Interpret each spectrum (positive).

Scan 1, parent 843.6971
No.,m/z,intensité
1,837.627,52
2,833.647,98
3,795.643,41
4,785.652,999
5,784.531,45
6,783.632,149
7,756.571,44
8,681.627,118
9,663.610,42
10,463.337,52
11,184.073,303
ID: Probably PC O-40:3, C48H92NO7P, as [M+NH4]+. This scan alone may not settle the call. RT = 444 s.
Assigned peaks: 184.073 C5H15NO4P+; 681.627 C45H81N2O2+; 785.652 C45H90N2O6P+ loss of C3H6O

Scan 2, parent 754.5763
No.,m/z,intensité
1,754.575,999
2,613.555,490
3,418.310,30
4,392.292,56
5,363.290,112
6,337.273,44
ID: A weak lead: PE O-38:4, C43H80NO7P, [M+H]+. RT = 447 s.
Assigned peaks: 337.273 C21H37O3+; 363.290 C23H39O3+; 392.292 C20H43NO4P+; 418.310 C22H45NO4P+; 613.555 C41H73O3+; 754.575 precursor

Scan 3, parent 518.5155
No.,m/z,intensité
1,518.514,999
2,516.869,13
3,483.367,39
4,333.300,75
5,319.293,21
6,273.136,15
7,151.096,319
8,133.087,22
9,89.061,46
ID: C31H68NO4+; most likely C31H64O4 as [M+NH4]+. No structure assigned. Class: Organooxygen compounds. RT = 448 s.
Candidates for C31H64O4 [M+NH4]+, with the chance of each: 0.39 2-[2-(2-pentacosoxyethoxy)ethoxy]ethanol, CCCCCCCCCCCCCCCCCCCCCCCCCOCCOCCOCCO; 0.19 1-[2-[2-(2-dodecoxyethoxy)ethoxy]ethoxy]tridecane, CCCCCCCCCCCCCOCCOCCOCCOCCCCCCCCCCCC; 0.42 something else
Assigned peaks: 151.096 C6H15O4+; 333.300 C19H41O4+; 518.514 precursor

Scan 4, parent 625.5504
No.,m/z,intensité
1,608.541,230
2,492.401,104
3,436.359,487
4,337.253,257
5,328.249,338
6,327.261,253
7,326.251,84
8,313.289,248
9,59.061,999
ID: Ion formula probably C37H73N2O5+. This ion alone may not settle the call. RT = 457 s

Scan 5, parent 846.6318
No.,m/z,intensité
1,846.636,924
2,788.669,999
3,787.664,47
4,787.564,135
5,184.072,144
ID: Ion formula probably C48H90NNaO7P+. This scan alone may not settle the call. RT = 460 s

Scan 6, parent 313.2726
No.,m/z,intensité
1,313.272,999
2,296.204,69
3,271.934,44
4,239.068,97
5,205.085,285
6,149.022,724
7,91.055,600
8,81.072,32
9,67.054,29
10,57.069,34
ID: Ion formula probably C19H37O3+. This scan alone may not settle the call. RT = 460 s

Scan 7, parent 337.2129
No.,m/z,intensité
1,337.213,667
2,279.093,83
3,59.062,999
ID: Ion formula probably C18H29N2O4+. This ion alone may not settle the call. Much of the strong signal is not assigned to this ion. RT = 471 s

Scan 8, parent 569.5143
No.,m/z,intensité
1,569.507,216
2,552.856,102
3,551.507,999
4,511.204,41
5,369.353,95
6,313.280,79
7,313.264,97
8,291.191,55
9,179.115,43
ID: Ion formula probably C35H69O5+. This ion alone may not settle the call. RT = 484 s

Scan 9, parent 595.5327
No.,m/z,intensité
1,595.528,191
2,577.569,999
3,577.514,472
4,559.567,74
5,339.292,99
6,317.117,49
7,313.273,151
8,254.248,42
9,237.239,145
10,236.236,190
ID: Ion formula probably C37H71O5+. Much of the strong signal is not assigned to this ion. RT = 486 s

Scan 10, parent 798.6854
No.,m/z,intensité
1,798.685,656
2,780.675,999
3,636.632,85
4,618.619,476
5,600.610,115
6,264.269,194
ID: Composition C47H92NO8+; not identified further. RT = 493 s

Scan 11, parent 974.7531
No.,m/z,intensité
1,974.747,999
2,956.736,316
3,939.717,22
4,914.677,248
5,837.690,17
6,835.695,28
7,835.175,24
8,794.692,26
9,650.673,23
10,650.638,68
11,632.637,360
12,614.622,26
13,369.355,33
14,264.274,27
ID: Losses from the precursor: H2O to 956.736. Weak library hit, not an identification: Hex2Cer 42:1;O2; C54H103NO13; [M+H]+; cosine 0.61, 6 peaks. RT = 495 s

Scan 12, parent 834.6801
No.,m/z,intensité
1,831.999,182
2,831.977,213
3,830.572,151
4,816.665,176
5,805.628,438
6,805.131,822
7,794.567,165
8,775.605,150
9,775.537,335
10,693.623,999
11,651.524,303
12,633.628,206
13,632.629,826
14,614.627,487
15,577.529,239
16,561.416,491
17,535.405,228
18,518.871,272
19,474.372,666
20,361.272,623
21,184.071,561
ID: Losses from the precursor: H2O to 816.665, C3H9N to 775.605. RT = 496 s

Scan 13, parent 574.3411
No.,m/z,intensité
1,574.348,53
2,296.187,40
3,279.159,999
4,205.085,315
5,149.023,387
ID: [2M+NH4]+ of C16H22O4; a weak lead is Dibutyl phthalate, CCCCOC(=O)c1ccccc1C(=O)OCCCC or something close to it. This ion alone may not settle the call. RT = 508 s.
Assigned peaks: 149.023 C8H5O3+; 205.085 C12H13O3+; 279.159 C16H23O4+; 296.187 C16H26NO4+

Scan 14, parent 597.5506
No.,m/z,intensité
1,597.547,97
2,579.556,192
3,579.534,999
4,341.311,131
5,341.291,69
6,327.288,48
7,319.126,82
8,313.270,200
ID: Reads as inorganic or metal-containing ion. RT = 508 s

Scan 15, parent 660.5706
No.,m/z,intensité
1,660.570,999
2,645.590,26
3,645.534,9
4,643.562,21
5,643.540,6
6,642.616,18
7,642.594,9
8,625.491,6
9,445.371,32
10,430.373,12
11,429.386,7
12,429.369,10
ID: Ion formula probably C40H79KNO3+. This ion alone may not settle the call. RT = 514 s

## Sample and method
Run type: pooled QC
Dataset: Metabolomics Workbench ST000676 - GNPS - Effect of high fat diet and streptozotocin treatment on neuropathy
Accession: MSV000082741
